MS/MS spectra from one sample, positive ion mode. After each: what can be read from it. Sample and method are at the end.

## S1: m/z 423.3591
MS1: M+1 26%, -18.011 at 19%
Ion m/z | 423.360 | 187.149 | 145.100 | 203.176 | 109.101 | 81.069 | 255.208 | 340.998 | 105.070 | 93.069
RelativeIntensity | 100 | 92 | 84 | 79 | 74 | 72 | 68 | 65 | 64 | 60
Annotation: Best ion formula, uncertain: C30H47O+. Much of the strong signal is not assigned to this ion. It comes off at 7.4 min. Collision energy 15.

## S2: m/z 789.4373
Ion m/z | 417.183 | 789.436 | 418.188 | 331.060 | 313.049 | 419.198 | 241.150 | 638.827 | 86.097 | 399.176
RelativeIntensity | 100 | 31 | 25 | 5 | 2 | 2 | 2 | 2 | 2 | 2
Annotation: Best ion formula, uncertain: C41H66NaO13+. Confidence 0.61. The spectrum may be mixed. It comes off at 7.5 min. Collision energy 15.
Peaks: 331.060 = C20H11O5+; 789.436 = C41H66NaO13+ precursor

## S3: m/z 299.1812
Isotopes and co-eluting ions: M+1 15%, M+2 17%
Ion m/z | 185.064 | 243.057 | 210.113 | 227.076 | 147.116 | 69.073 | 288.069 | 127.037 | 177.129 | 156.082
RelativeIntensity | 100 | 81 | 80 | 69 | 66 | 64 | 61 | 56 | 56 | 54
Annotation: By mass alone: 147.116 C11H15+. No confident formula. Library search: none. It comes off at 7.6 min. Collision energy 15.

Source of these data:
Instrument: Waters SYNAPT G2-S
